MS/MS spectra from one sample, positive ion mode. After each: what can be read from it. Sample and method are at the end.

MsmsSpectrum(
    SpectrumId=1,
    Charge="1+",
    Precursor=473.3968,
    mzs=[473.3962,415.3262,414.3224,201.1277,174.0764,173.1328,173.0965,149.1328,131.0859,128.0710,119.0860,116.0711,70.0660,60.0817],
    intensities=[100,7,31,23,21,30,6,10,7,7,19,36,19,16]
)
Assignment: Small ions: 173.1328 C13H17+, 131.0859 C10H11+, 128.0710 C6H10NO2+, 119.0860 C9H11+, 116.0711 C5H10NO2+, 70.0660 C4H8N+, 60.0817 C3H10N+. Formula: undetermined. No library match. Eluted at 35.5 min.

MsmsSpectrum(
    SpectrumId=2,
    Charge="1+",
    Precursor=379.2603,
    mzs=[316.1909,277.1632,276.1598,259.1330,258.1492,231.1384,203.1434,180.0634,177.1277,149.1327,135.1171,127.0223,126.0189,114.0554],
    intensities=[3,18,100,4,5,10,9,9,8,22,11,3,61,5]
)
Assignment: Small ions: 126.0189 C5H4NO3+. Formula: undetermined. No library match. Eluted at 35.5 min.

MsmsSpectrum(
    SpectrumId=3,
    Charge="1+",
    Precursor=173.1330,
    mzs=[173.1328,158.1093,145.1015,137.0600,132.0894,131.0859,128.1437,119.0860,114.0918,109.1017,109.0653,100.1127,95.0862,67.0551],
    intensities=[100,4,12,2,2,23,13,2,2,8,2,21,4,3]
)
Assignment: Small ions: 145.1015 C11H13+, 131.0859 C10H11+, 119.0860 C9H11+, 95.0862 C7H11+, 67.0551 C5H7+. Formula: undetermined. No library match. Eluted at 35.5 min.

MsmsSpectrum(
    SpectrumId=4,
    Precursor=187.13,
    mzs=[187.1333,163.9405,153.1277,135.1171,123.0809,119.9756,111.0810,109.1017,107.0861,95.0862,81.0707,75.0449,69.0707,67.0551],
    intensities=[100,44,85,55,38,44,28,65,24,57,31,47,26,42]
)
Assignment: Formula: undetermined. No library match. Eluted at 35.5 min.

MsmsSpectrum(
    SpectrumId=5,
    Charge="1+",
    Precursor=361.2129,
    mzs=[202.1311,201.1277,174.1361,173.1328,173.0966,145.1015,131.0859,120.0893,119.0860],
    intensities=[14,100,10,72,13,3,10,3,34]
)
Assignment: Small ions: 173.1328 C13H17+, 131.0859 C10H11+, 119.0860 C9H11+. Formula: undetermined. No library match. Eluted at 35.5 min.

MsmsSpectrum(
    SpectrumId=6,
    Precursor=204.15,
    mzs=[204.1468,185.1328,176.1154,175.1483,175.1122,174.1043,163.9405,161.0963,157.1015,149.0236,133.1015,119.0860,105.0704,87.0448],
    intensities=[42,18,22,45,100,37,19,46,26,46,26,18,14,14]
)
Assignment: Small ions: 157.1015 C12H13+, 133.1015 C10H13+, 119.0860 C9H11+, 105.0704 C8H9+. Formula: undetermined. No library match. Eluted at 35.5 min.

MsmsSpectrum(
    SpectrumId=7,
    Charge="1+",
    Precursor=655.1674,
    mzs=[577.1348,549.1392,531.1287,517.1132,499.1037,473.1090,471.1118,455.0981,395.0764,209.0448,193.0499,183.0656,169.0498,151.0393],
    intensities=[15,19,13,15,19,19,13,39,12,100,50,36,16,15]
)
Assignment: Formula: undetermined. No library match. Eluted at 35.5 min.

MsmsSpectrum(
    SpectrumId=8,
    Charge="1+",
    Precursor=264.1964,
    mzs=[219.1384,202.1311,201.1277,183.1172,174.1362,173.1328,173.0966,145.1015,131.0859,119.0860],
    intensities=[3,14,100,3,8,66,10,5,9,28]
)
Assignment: Small ions: 173.1328 C13H17+, 131.0859 C10H11+, 119.0860 C9H11+. Formula: undetermined. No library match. Eluted at 35.5 min.

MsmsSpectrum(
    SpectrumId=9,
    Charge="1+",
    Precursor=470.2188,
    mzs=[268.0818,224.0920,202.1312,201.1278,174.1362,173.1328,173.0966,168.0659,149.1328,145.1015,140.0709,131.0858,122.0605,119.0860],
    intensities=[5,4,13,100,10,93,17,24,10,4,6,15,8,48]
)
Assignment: Small ions: 173.1328 C13H17+, 131.0858 C10H11+, 122.0605 C7H8NO+, 119.0860 C9H11+. Formula: undetermined. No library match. Eluted at 35.5 min.

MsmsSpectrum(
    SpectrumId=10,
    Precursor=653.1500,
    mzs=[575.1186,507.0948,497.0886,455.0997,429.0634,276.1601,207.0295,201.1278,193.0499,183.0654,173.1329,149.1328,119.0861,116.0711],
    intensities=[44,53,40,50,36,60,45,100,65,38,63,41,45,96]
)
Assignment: Small ions: 173.1329 C13H17+, 119.0861 C9H11+, 116.0711 C5H10NO2+. Formula: undetermined. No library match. Eluted at 35.5 min.

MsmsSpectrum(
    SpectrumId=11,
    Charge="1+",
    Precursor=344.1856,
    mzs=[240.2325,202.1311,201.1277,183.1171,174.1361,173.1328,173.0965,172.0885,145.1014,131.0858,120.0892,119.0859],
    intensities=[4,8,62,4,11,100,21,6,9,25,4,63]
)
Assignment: Small ions: 173.1328 C13H17+, 145.1014 C11H13+, 131.0858 C10H11+, 119.0859 C9H11+. Formula: undetermined. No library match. Eluted at 35.5 min.

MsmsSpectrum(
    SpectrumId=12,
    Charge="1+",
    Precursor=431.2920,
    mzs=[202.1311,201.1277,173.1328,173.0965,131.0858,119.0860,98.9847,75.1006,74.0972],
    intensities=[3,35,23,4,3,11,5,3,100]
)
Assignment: Small ions: 173.1328 C13H17+, 119.0860 C9H11+, 74.0972 C4H12N+. Formula: undetermined. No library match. Eluted at 35.5 min.

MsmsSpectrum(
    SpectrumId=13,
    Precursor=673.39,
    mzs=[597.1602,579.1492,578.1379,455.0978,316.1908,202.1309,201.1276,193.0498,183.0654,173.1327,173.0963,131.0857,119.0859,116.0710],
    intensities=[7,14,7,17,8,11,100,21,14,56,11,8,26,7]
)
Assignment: Small ions: 173.1327 C13H17+, 131.0857 C10H11+, 119.0859 C9H11+, 116.0710 C5H10NO2+. Formula: undetermined. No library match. Eluted at 35.5 min.

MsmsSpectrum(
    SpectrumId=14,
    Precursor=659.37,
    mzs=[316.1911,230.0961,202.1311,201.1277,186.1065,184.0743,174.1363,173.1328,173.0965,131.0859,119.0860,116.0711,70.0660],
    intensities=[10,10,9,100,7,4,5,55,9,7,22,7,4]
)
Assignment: Small ions: 173.1328 C13H17+, 131.0859 C10H11+, 119.0860 C9H11+, 116.0711 C5H10NO2+. Formula: undetermined. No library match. Eluted at 35.6 min.

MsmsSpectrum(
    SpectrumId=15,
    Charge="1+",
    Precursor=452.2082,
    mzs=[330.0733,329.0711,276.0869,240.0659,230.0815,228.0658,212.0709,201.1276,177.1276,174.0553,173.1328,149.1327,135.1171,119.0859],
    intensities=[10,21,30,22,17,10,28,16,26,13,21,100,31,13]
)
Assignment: Small ions: 173.1328 C13H17+, 119.0859 C9H11+. Formula: undetermined. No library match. Eluted at 35.6 min.

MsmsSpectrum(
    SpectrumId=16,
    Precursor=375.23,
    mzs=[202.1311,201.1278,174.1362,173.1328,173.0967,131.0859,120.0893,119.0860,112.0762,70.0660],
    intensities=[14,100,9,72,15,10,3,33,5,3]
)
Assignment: Small ions: 173.1328 C13H17+, 131.0859 C10H11+, 119.0860 C9H11+, 112.0762 C6H10NO+. Formula: undetermined. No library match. Eluted at 35.6 min.

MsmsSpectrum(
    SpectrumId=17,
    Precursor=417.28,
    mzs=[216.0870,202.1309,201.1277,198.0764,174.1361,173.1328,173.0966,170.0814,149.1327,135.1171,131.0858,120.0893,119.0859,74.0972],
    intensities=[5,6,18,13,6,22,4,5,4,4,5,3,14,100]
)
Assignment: Small ions: 173.1328 C13H17+, 119.0859 C9H11+, 74.0972 C4H12N+. Formula: undetermined. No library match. Eluted at 35.6 min.

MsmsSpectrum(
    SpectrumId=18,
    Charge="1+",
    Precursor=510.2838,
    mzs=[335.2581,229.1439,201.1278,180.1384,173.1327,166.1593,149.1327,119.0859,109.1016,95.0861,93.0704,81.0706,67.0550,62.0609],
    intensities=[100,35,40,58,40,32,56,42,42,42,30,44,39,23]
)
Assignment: Small ions: 173.1327 C13H17+, 166.1593 C11H20N+, 119.0859 C9H11+, 109.1016 C8H13+, 95.0861 C7H11+, 93.0704 C7H9+, 81.0706 C6H9+, 67.0550 C5H7+, 62.0609 C2H8NO+. Formula: undetermined. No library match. Eluted at 35.6 min.

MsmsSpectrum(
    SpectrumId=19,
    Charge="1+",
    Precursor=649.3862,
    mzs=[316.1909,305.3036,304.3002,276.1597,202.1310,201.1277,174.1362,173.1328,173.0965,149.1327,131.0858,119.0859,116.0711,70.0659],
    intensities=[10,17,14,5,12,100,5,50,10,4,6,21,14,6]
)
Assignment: Small ions: 173.1328 C13H17+, 131.0858 C10H11+, 119.0859 C9H11+, 116.0711 C5H10NO2+, 70.0659 C4H8N+. Formula: undetermined. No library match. Eluted at 35.6 min.

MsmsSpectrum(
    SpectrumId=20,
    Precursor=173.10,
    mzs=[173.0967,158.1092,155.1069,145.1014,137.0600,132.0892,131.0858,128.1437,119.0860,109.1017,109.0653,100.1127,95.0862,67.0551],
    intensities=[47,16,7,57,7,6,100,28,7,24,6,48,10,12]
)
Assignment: Small ions: 109.1017 C8H13+, 100.1127 C6H14N+, 95.0862 C7H11+, 67.0551 C5H7+. Formula: undetermined. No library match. Eluted at 35.6 min.

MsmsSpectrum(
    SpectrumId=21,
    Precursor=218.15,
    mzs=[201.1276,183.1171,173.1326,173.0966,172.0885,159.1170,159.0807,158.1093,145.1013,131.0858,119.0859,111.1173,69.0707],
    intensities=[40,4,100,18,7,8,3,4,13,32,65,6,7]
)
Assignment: Small ions: 111.1173 C8H15+, 69.0707 C5H9+. Formula: undetermined. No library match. Eluted at 35.6 min.

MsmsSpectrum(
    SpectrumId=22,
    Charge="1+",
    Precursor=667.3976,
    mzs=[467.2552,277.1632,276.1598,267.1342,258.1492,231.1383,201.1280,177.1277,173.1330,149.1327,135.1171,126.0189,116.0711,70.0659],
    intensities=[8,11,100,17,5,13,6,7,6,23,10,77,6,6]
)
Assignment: Small ions: 173.1330 C13H17+, 126.0189 C5H4NO3+, 116.0711 C5H10NO2+, 70.0659 C4H8N+. Formula: undetermined. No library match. Eluted at 35.6 min.

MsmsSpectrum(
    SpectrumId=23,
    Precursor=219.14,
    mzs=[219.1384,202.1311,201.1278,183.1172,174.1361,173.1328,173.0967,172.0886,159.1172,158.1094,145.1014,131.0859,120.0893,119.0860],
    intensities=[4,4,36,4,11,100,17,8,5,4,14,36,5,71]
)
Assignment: Small ions: 173.1328 C13H17+, 159.1172 C12H15+, 145.1014 C11H13+, 131.0859 C10H11+, 119.0860 C9H11+. Formula: undetermined. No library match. Eluted at 35.6 min.

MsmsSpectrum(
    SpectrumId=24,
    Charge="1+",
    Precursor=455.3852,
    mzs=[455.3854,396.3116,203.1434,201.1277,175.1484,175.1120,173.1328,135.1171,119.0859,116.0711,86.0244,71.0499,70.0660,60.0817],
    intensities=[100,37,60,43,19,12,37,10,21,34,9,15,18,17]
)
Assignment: Small ions: 173.1328 C13H17+, 119.0859 C9H11+, 116.0711 C5H10NO2+, 86.0244 C3H4NO2+, 71.0499 C4H7O+, 70.0660 C4H8N+, 60.0817 C3H10N+. Formula: undetermined. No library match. Eluted at 35.6 min.

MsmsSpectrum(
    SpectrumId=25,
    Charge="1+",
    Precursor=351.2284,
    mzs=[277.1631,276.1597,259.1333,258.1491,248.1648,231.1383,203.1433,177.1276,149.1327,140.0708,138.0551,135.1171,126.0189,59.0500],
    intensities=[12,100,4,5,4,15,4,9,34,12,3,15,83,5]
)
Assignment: Small ions: 126.0189 C5H4NO3+. Formula: undetermined. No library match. Eluted at 35.6 min.

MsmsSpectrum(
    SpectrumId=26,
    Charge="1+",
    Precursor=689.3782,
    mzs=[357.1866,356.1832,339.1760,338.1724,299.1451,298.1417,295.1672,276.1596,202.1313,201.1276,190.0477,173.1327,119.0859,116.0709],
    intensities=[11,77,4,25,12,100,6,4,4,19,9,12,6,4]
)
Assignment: Small ions: 173.1327 C13H17+, 119.0859 C9H11+. Formula: undetermined. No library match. Eluted at 35.6 min.

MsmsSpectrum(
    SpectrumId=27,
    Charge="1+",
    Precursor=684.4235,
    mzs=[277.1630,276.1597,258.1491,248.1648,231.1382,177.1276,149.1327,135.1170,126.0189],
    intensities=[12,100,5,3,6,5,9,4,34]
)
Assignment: Small ions: 126.0189 C5H4NO3+. Formula: undetermined. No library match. Eluted at 35.6 min.

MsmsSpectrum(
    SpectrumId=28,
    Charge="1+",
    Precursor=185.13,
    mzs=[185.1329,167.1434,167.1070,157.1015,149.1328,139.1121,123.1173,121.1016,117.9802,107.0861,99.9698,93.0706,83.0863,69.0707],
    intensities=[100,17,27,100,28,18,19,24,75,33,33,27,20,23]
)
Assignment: Small ions: 123.1173 C9H15+, 121.1016 C9H13+, 107.0861 C8H11+, 93.0706 C7H9+, 83.0863 C6H11+, 69.0707 C5H9+. Formula: undetermined. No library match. Eluted at 35.6 min.

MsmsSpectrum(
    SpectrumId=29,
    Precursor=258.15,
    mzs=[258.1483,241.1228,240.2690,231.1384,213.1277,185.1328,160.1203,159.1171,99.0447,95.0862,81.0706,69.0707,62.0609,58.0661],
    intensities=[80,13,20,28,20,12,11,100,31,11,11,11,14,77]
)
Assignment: Small ions: 159.1171 C12H15+, 99.0447 C5H7O2+, 95.0862 C7H11+, 81.0706 C6H9+, 69.0707 C5H9+, 62.0609 C2H8NO+, 58.0661 C3H8N+. Formula: undetermined. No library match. Eluted at 35.7 min.

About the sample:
Organism: Aspergillus aculeatus
MS platform: Q Exactive
Study: FAC-MS A terreus
Accession: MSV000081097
